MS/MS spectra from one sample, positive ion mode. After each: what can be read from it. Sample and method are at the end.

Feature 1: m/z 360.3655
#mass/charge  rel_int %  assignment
91.054  67  C7H7+
92.058  7
105.035  29
163.076  33
164.080  5
268.303  95  C18H38N+ (loss of C7H8)
269.306  19
360.365  100  C25H46N+ precursor
Call: Tentatively Cetalkonium, CCCCCCCCCCCCCCCC[N+](C)(C)Cc1ccccc1 or a related isomer (C25H46N, [M]+). Likely class: Benzene and substituted derivatives. It comes off at 500 s.
Structure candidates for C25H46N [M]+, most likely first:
  Cetalkonium, CCCCCCCCCCCCCCCC[N+](C)(C)Cc1ccccc1 0.56
  none of these 0.44

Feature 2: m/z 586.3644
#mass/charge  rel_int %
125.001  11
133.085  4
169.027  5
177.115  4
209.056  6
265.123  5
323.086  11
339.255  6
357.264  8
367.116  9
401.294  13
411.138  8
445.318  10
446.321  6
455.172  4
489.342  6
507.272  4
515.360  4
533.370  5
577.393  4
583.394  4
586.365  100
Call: Unassigned. It comes off at 502 s.

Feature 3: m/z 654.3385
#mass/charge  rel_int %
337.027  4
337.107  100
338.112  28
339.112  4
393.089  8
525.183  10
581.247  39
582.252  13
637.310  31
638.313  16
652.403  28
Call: Tentative formulas, best first: C35H48N3O9+ (score 0.24, explains 87%). Mass differences fit NH3 to 637.310. It comes off at 499 s.

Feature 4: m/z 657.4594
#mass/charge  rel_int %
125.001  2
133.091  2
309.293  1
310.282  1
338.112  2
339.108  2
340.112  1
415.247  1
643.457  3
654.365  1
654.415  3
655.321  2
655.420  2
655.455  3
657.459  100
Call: Ion formula probably C34H66NaO10+. This scan alone may not settle the call. It comes off at 512 s.

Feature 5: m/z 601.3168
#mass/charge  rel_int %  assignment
159.019  2
177.030  4
179.070  15
197.080  2
259.036  18
315.100  40
316.103  6
369.109  2  C15H23NaO7P+
427.189  2
443.184  4
471.178  9  C20H33NaO9P+
472.182  2
499.248  13
500.251  3
501.264  5
527.242  18  C24H41NaO9P+ (loss of C4H10O)
528.246  5
545.254  16  C24H43NaO10P+ (loss of C4H8)
546.256  4
601.317  100  C28H51NaO10P+ precursor
Call: Likely formula C28H51O10P ([M+Na]+, ion C28H51NaO10P+). This scan alone may not settle the call. It comes off at 495 s.

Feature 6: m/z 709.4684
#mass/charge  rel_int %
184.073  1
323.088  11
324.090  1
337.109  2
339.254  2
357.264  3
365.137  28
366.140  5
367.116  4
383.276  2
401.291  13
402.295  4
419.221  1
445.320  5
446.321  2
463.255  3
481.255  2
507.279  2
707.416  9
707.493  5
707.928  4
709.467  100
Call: Tentative formulas, best first: C43H65O8+ (score 0.10, explains 79%). It comes off at 513 s.

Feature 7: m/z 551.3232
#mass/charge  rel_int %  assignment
89.064  1
125.000  3
133.088  3
169.029  1
177.115  1
213.056  1
275.092  1
393.192  1
411.141  1
421.190  2  C25H26FN2O3+
449.253  8  C29H34FO3+
450.256  3
451.272  5
452.272  2
455.166  1
477.250  10  C29H34FN2O3+ (loss of C4H10O)
478.251  2
493.245  1  C29H34FN2O4+ (loss of C4H10)
495.257  3
496.262  1
549.310  5
551.323  100  C33H44FN2O4+ precursor
Call: Ion formula probably C33H44FN2O4+. This scan alone may not settle the call. It comes off at 507 s.
Structure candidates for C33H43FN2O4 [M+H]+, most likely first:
  Cc1nc2c(cc(C3CCC(C)(C)CC3)n2C)c(-c2cc(F)c3c(c2C)CCCO3)c1C(OC(C)(C)C)C(=O)O 0.27
  none of these 0.73

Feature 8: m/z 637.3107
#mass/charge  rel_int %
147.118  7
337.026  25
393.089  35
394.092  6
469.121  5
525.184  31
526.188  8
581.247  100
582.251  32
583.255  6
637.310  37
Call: Tentative formulas, best first: C29H49O15+ (score 0.21, explains 94%). Mass differences fit C4H8 to 581.247. It comes off at 498 s.

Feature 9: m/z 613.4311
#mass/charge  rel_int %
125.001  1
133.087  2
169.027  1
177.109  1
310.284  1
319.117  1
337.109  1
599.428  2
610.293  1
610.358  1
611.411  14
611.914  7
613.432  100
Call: Ion formula probably C32H62NaO9+. Another ion of the same compound would help confirm this. It comes off at 512 s.

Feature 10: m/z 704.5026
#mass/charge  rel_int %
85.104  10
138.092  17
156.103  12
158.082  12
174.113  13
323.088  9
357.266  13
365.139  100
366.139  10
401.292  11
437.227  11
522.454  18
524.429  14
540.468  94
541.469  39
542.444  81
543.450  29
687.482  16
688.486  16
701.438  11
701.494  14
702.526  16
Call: Mass differences fit C6H10O5 to 542.444. It comes off at 526 s.

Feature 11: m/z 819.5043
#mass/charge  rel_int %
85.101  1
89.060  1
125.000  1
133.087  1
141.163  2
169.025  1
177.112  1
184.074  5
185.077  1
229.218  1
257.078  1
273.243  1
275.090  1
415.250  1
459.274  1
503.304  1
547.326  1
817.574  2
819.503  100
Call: Small ions: 141.163 C10H21+, 89.060 C4H9O2+, 85.101 C6H13+. Commonly read as 89.060 (polyethylene glycol unit), though other structures fit. It comes off at 518 s.

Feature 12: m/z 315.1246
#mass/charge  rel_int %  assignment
105.035  34  C7H5O+
149.034  4
149.061  100  C9H9O2+
150.064  11
312.327  10
313.331  18
Call: [M+H]+ of C18H18O5; probably Diethylene glycol dibenzoate, O=C(OCCOCCOC(=O)c1ccccc1)c1ccccc1 or a near isomer. It comes off at 533 s.
Structure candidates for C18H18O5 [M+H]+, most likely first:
  Diethylene glycol dibenzoate, O=C(OCCOCCOC(=O)c1ccccc1)c1ccccc1 0.44
  none of these 0.56

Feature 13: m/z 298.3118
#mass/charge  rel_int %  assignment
100.077  4  C5H10NO+
102.090  5  C5H12NO+
130.122  4  C7H16NO+
256.264  30  C16H34NO+ (loss of C3H6)
257.267  16
298.313  100  C19H40NO+ precursor
Call: [M+H]+ of C19H39NO; probably 3-methylbutan-1-amine tetradecanoyl chloride, CCCCCCCCCCCCCC(=O)NCCC(C)C or a near isomer. This scan alone may not settle the call. It comes off at 525 s.

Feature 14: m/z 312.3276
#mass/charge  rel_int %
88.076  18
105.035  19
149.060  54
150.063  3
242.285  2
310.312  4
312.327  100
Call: Composition C20H42NO+; not identified further. This scan alone may not settle the call. It comes off at 534 s.

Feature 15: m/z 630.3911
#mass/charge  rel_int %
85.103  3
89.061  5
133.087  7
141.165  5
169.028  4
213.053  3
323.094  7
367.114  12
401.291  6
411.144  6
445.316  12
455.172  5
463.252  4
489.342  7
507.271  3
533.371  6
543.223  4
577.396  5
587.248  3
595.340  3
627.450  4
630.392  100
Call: Small ions: 141.165 C10H21+, 89.061 C4H9O2+, 85.103 C6H13+. Commonly read as 89.061 (polyethylene glycol unit), though other structures fit. It comes off at 501 s.

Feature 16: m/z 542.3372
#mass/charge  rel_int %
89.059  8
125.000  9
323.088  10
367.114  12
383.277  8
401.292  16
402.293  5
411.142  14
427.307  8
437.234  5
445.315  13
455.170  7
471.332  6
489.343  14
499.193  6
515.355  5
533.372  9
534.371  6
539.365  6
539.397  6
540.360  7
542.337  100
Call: Small ions: 89.059 C4H9O2+. Commonly read as 89.059 (polyethylene glycol unit), though other structures fit. It comes off at 510 s.

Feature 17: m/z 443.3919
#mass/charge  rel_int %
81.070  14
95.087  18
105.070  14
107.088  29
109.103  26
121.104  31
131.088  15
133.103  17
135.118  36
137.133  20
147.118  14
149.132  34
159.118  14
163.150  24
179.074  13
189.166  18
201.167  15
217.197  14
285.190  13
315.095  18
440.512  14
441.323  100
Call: Composition C30H51O2+; not identified further. It comes off at 494 s.

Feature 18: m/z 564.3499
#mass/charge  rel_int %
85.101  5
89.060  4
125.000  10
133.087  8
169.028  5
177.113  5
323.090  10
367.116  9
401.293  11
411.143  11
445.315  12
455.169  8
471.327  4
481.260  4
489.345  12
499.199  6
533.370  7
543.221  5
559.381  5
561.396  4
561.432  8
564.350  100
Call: Small ions: 89.060 C4H9O2+, 85.101 C6H13+. Commonly read as 89.060 (polyethylene glycol unit), though other structures fit. It comes off at 507 s.

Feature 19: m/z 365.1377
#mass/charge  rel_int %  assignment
81.072  17  C6H9+
93.072  8
95.086  13  C7H11+
97.102  7  C7H13+
105.070  23  C8H9+
107.086  11  C8H11+
109.102  17  C8H13+
119.086  11  C9H11+
123.117  8
131.085  17  C10H11+
133.103  25  C10H13+
135.118  8  C10H15+
145.103  65  C11H13+
147.117  24  C11H15+
157.103  13  C12H13+
159.118  49  C12H15+
161.132  10
173.132  10
185.133  7  C14H17+
187.146  7
213.166  9
365.138  100  C22H21O5+ precursor
Call: Ion formula probably C22H21O5+. It comes off at 526 s.

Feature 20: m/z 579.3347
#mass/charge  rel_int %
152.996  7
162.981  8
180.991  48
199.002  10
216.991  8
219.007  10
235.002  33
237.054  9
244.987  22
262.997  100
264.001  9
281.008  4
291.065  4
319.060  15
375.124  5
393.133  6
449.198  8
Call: Ion formula probably C28H52O10P+. This scan alone may not settle the call. It comes off at 495 s.

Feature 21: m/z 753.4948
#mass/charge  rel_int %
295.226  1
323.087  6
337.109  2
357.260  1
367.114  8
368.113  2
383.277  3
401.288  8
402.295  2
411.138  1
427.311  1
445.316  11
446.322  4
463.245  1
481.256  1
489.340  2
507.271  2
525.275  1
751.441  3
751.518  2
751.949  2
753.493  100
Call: Tentative formulas, best first: C45H69O9+ (score 0.13, explains 83%). It comes off at 513 s.

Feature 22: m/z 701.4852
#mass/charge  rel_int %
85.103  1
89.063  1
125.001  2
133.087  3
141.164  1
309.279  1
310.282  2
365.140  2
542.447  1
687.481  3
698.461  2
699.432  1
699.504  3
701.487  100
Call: Ion formula probably C36H70NaO11+. This scan alone may not settle the call. It comes off at 510 s.

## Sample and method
Source: Homo sapiens
Acquired on: maXis
Preparation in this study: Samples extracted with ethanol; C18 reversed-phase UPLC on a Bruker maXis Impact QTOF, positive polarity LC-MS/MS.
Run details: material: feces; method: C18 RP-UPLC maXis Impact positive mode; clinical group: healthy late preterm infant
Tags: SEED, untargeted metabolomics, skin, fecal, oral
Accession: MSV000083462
